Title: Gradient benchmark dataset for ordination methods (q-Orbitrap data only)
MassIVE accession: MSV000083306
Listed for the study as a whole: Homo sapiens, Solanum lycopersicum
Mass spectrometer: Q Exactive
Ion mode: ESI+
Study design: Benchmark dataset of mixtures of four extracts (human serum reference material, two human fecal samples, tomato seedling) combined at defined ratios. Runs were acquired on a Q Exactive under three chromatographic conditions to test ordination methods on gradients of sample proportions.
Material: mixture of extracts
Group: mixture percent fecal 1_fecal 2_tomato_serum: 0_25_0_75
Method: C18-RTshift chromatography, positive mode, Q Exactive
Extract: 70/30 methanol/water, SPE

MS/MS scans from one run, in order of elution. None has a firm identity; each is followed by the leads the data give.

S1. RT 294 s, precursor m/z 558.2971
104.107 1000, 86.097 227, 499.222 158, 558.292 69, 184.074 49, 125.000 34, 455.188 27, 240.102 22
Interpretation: Tentatively the lipid LPC 18:2 (C26H50NO7P, [M+K]+).

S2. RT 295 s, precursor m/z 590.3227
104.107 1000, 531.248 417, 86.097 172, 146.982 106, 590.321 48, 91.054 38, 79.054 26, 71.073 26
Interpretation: Likely the lipid LPC 22:6 (C30H50NO7P, [M+Na]+).

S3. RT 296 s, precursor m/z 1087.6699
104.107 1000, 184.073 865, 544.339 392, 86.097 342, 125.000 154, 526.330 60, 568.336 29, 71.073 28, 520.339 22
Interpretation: Assigned ions: 184.073 C5H15NO4P+, 104.107 C5H14NO+, 86.097 C5H12N+. Best ion formula, uncertain: C56H101N2O14P2+.

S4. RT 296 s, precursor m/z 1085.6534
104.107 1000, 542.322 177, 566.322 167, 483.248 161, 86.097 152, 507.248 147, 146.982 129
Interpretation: Best ion formula, uncertain: C54H100N2NaO14P2+.

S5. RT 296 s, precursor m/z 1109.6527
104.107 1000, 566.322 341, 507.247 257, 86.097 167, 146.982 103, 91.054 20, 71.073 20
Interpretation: Assigned ions: 146.982 C2H5NaO4P+, 104.107 C5H14NO+, 86.097 C5H12N+. Best ion formula, uncertain: C56H100N2NaO14P2+. Likely class: Glycerophospholipids.

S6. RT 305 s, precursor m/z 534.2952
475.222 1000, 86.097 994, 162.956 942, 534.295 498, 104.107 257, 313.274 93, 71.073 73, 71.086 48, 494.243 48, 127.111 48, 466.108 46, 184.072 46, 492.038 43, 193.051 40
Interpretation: Likely formula C24H50NO7P ([M+K]+, ion C24H50KNO7P+). Likely class: Glycerophospholipids.

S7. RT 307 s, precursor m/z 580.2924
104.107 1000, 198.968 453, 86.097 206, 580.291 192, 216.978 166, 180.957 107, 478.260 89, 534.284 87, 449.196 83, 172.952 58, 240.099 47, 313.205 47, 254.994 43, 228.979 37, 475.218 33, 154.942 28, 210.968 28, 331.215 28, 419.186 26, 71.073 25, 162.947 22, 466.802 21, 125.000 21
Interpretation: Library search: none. Formula candidates: C28H47NNaO8S+, score 0.30. Small ions: 104.107 C5H14NO+, 86.097 C5H12N+. Commonly read as 104.107 (choline), 86.097 (leucine or isoleucine immonium), though other structures fit.

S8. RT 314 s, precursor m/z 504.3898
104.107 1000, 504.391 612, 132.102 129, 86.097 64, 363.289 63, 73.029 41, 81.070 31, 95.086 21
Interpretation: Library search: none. Formula candidates: C27H54NO7+, score 0.88. Small ions: 132.102 C6H14NO2+, 104.107 C5H14NO+, 86.097 C5H12N+. Commonly read as 104.107 (choline), though other structures fit.

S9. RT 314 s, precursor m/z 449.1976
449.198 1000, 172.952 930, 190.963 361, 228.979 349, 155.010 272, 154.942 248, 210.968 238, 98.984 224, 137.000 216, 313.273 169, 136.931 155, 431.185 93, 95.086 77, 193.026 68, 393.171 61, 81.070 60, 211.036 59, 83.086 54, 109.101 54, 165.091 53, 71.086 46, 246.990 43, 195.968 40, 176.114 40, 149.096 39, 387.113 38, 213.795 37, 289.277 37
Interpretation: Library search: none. No formula scored well. Small ions: 95.086 C7H11+, 83.086 C6H11+, 81.070 C6H9+.

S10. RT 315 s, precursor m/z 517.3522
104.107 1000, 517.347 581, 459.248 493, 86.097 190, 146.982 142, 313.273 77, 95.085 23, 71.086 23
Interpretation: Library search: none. No formula scored well. Small ions: 104.107 C5H14NO+, 86.097 C5H12N+. Commonly read as 104.107 (choline), 86.097 (leucine or isoleucine immonium), though other structures fit.

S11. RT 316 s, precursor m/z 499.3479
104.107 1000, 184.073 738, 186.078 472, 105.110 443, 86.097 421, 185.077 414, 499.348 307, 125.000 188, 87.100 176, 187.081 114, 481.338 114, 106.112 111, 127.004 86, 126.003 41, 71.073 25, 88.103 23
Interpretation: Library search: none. No formula scored well. Mass differences fit H2O to 481.338. Small ions: 104.107 C5H14NO+, 86.097 C5H12N+. Commonly read as 104.107 (choline), though other structures fit.

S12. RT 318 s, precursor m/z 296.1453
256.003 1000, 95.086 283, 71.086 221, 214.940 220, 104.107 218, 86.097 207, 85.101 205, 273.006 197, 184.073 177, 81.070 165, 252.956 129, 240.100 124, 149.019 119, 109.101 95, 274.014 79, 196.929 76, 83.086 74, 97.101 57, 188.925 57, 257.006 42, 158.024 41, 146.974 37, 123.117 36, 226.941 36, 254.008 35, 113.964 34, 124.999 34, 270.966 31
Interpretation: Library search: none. No formula scored well. Small ions: 104.107 C5H14NO+, 95.086 C7H11+, 71.086 C5H11+. Commonly read as 104.107 (choline), though other structures fit.

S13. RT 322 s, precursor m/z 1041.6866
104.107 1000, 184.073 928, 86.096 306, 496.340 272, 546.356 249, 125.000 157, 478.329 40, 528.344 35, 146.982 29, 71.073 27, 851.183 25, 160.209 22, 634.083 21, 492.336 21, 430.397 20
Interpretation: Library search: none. No formula scored well. Small ions: 104.107 C5H14NO+, 86.096 C5H12N+. Commonly read as 104.107 (choline), though other structures fit.

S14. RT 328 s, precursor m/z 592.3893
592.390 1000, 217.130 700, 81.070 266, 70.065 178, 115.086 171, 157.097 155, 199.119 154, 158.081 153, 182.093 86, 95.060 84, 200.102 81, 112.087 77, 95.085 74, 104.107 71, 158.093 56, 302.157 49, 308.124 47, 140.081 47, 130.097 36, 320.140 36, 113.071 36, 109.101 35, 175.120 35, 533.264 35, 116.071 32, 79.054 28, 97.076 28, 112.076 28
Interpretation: Fragments: 217.130 C8H17N4O3+, 199.119 C8H15N4O2+, 157.097 C7H13N2O2+, 115.086 C5H11N2O+, 81.070 C6H9+, 70.065 C4H8N+. Likely formula C31H53N5O4S ([M+H]+, ion C31H54N5O4S+).
Chance of each structure for C31H53N5O4S [M+H]+: CC(=O)NC(CCCN=C(N)N)C(=O)NC(CSCC=C(C)CCC=C(C)CCC=C(C)CCC=C(C)C)C(=O)O (in silico), p=18% | not listed, p=82%

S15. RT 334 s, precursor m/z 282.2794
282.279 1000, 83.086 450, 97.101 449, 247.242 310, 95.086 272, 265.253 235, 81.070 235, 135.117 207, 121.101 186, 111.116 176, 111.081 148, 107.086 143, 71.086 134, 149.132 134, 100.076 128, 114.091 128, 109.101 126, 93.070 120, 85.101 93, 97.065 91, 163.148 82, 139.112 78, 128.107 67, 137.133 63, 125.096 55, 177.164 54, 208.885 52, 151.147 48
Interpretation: Main product ions: 247.242 C18H31+, 97.101 C7H13+, 95.086 C7H11+, 83.086 C6H11+. Tentatively the lipid FA 18:1 amide (C18H35NO, [M+H]+).

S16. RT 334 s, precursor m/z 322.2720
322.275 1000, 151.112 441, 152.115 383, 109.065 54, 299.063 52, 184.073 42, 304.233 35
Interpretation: Peaks explained: 151.112 C10H15O+, 109.065 C7H9O+. Best ion formula, uncertain: C20H36NO2+.

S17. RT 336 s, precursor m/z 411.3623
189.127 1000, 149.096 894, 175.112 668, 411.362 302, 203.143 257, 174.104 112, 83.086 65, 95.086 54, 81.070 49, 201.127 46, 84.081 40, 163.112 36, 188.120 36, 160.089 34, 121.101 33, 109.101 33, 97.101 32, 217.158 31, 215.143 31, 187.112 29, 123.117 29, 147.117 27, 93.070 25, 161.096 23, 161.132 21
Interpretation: [M+H]+ of C29H46O; a weak lead is CC(C)=CCCC(C)CCCC(C)=CCCC1(C)CCc2cc(C)c(C)c(C)c2O1 or something close to it. Likely class: Prenol lipids.
Chance of each structure: CC(C)=CCCC(C)CCCC(C)=CCCC1(C)CCc2cc(C)c(C)c(C)c2O1 as [M+H]+, p=9% | CC(C)=CCCC(C)CCCC(C)CCCC1(C)CCc2c(C)c(O)c(C)c(C)c2O1 as [M+H-H2O]+, p=6% | CC(C)=CCCC(C)CCCC(C)=CCCC1(C)CCc2c(C)cc(C)c(C)c2O1 as [M+H]+ (in silico), p=3% | not listed, p=82%

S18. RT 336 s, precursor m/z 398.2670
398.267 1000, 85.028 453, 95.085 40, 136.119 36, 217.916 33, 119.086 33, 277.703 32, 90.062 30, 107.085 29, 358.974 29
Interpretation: Likely formula C23H37NO3 ([M+Na]+, ion C23H37NNaO3+). Likely class: Phenols. This ion alone may not settle the call.

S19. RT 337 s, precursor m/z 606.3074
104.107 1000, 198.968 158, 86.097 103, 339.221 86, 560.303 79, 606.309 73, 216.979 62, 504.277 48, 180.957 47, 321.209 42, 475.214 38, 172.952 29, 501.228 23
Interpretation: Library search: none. No formula scored well. Small ions: 104.107 C5H14NO+, 86.097 C5H12N+. Commonly read as 104.107 (choline), though other structures fit.
